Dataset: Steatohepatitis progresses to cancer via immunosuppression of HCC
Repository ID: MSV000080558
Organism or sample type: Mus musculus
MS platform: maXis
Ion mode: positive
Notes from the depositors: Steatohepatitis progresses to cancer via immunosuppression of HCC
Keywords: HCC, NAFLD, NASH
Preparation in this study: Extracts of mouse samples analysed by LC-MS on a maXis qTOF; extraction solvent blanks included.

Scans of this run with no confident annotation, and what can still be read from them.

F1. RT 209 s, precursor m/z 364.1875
110.060, 0.14 "C6H8NO+" | 160.044, 0.16 | 221.131, 0.16 | 223.148, 0.10 "C17H19+" | 239.139, 0.23 "C12H19N2O3+" | 249.128, 0.11 | 292.205, 0.17 | 336.191, 0.82 "C17H26N3O4+" | 337.193, 0.14 | 364.188, 1.00 "precursor"
Interpretation: Ion formula C18H26N3O5+; adduct and structure open. This scan alone may not settle the call.

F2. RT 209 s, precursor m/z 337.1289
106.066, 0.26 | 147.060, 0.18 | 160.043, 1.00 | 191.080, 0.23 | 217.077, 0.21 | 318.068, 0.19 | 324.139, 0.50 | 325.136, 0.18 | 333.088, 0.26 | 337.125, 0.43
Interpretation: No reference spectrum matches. No confident formula. Low-mass fragments fit 106.066 C7H8N+.

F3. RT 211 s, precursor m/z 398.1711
158.062, 0.12 | 209.106, 0.11 "C14H13N2+" | 213.124, 1.00 "C10H17N2O3+" | 214.125, 0.21 | 227.118, 0.97 "C14H15N2O+" | 228.122, 0.11 | 255.113, 0.28 "C15H15N2O2+" | 283.109, 0.29 "C16H15N2O3+" | 324.139, 0.13 | 398.171, 0.64 "precursor"
Interpretation: Ion C21H24N3O5+, likely [M+H]+ of C21H23N3O5; structure open.
Chance of each structure for C21H23N3O5 [M+H]+: O=C(Cc1c[nH]c2ccccc12)C(=O)N1CCCC1C(=O)N1CCCC1C(=O)O (in silico) (21%); none of these (79%)

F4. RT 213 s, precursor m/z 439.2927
86.095, 0.15 | 116.070, 0.15 "C5H10NO2+" | 160.046, 0.15 | 183.148, 0.29 "C10H19N2O+" | 211.145, 0.44 "C11H19N2O2+" | 213.122, 0.10 "C10H17N2O3+" | 229.155, 0.30 "C11H21N2O3+" | 324.230, 0.43 | 326.204, 0.28 | 439.292, 1.00 "precursor"
Interpretation: Ion C22H39N4O5+, likely [M+H]+ of C22H38N4O5; structure open. This scan alone may not settle the call.

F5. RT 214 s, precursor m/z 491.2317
120.081, 0.20 "C8H10N+" | 201.108, 0.19 | 217.136, 0.12 "C10H21N2OS+" | 229.098, 0.20 "C13H13N2O2+" | 245.128, 0.23 "C14H17N2O2+" | 246.130, 0.13 "C15H20NS+" | 263.138, 0.18 "C14H19N2O3+" | 360.188, 0.11 "C20H28N2O2S+•" | 376.167, 0.44 | 491.234, 1.00 "precursor"
Interpretation: Ion formula probably C24H35N4O5S+.

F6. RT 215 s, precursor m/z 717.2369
106.065, 0.42 "C7H8N+" | 160.045, 0.43 | 174.060, 0.38 | 201.065, 0.44 | 324.137, 0.78 | 333.090, 0.88 | 462.266, 0.51 | 673.244, 1.00 "C31H41N6O7S2+" | 674.255, 0.37 | 675.250, 0.42
Interpretation: Ion formula probably C32H41N6O9S2+.
Chance of each structure for C32H40N6O9S2 [M+H]+: CC1(C)SC(CN(C(=O)O)C(=O)C(NC(=O)C(NC(=O)C(N)c2ccccc2)C2NC(C(=O)O)C(C)(C)S2)c2ccccc2)NC1C(=O)O (37%); CC1(C)SC(C(NC(=O)C(NC(=O)C(NC(=O)C(N)c2ccccc2)C2NC(C(=O)O)C(C)(C)S2)c2ccccc2)C(=O)O)NC1C(=O)O (9%); none of these (54%)

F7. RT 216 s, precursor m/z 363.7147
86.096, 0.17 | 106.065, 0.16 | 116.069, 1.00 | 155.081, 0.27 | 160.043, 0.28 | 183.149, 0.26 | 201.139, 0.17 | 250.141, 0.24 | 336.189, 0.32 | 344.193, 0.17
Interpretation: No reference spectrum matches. No confident formula. Low-mass fragments fit 106.065 C7H8N+, 86.096 C5H12N+. Often a marker: 86.096 (leucine or isoleucine immonium); isomers are possible.

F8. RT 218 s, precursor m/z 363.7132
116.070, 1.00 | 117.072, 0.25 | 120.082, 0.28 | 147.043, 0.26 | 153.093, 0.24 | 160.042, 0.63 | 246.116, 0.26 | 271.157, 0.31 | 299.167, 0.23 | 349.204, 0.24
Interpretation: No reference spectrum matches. No confident formula. Low-mass fragments fit 116.070 C5H10NO2+.

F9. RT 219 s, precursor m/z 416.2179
116.070, 0.13 "C5H10NO2+" | 126.091, 0.68 "C7H12NO+" | 154.087, 1.00 "C8H12NO2+" | 155.087, 0.12 | 162.021, 0.09 | 237.148, 0.10 "C14H21O3+" | 273.160, 0.18 "C16H21N2O2+" | 301.154, 0.72 "C17H21N2O3+" | 302.161, 0.12 | 416.216, 0.24 "precursor"
Interpretation: Ion formula probably C22H30N3O5+.

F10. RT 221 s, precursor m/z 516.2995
126.022, 0.63 "C2H8NO3S+" | 213.125, 1.00 | 335.243, 0.29 "C17H35O6+" | 337.253, 0.48 "C24H33O+" | 460.247, 0.25 "C23H40O7S+•" | 462.266, 0.68 "C26H40NO4S+" | 478.265, 0.46 | 480.278, 0.87 "C26H42NO5S+" | 496.266, 0.24 | 514.283, 0.49
Interpretation: Ion formula C26H46NO7S+; adduct and structure open. Likely class: Steroids and steroid derivatives.

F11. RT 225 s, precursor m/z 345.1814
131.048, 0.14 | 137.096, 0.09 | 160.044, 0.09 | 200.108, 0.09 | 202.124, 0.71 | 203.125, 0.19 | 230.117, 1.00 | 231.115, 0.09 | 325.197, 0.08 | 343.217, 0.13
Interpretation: Ion C19H25N2O4+, likely [M+H]+ of C19H24N2O4; structure open.

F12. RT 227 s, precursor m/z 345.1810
131.050, 0.06 | 202.098, 0.06 | 202.123, 0.60 "C13H16NO+" | 203.127, 0.08 | 230.118, 1.00 "C14H16NO2+" | 231.120, 0.20 | 289.196, 0.04 | 345.182, 0.08 "precursor"
Interpretation: Ion C19H25N2O4+, likely [M+H]+ of C19H24N2O4; structure open.
Chance of each structure for C19H24N2O4 [M+H]+: CC(C)C(NC(=O)C=Cc1ccccc1)C(=O)N1CCCC1C(=O)O (16%); O=C(O)C1CCCN1C(=O)C1CCCN1C(=O)CCc1ccccc1 (in silico) (7%); none of these (77%)

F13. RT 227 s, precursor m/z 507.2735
126.022, 0.07 "C2H8NO3S+" | 137.097, 0.02 "C9H13O+" | 185.131, 0.02 "C14H17+" | 221.153, 0.08 "C14H21O2+" | 346.168, 0.03 "C16H28NO5S+" | 381.272, 0.02 | 382.259, 0.15 "C21H36NO5+" | 383.265, 0.03 | 476.240, 0.02 | 507.274, 1.00 "precursor"
Interpretation: Ion formula probably C23H43N2O8S+.
Chance of each structure for C23H42N2O8S [M+H]+: C[N+](C)(C)CC(CC(=O)[O-])OC(=O)CCCCCCCC=CCCCC(=O)NCCS(=O)(=O)O (in silico) (19%); none of these (81%)

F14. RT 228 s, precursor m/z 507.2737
126.024, 0.11 "C5H6N2S+•" | 144.101, 0.03 "C7H14NO2+" | 185.132, 0.05 "C14H17+" | 203.142, 0.04 "C14H19O+" | 209.129, 0.03 "C11H17N2O2+" | 221.156, 0.11 "C11H25O2S+" | 346.167, 0.03 "C16H28NO5S+" | 381.270, 0.03 | 382.258, 0.20 "C21H36NO5+" | 507.274, 1.00 "precursor"
Interpretation: Ion formula probably C23H43N2O8S+.
Chance of each structure for C23H42N2O8S [M+H]+: C[N+](C)(C)CC(CC(=O)[O-])OC(=O)CCCCCCCC=CCCCC(=O)NCCS(=O)(=O)O (in silico) (19%); none of these (81%)

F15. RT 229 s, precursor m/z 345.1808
131.047, 0.07 | 200.105, 0.05 | 202.122, 0.82 "C13H16NO+" | 203.126, 0.07 | 228.103, 0.09 "C14H14NO2+" | 230.118, 1.00 "C14H16NO2+" | 231.120, 0.20 | 345.181, 0.05 "precursor"
Interpretation: Ion C19H25N2O4+, likely [M+H]+ of C19H24N2O4; structure open.
Chance of each structure for C19H24N2O4 [M+H]+: CC(C)C(NC(=O)C=Cc1ccccc1)C(=O)N1CCCC1C(=O)O (16%); O=C(O)C1CCCN1C(=O)C1CCCN1C(=O)CCc1ccccc1 (in silico) (7%); none of these (77%)
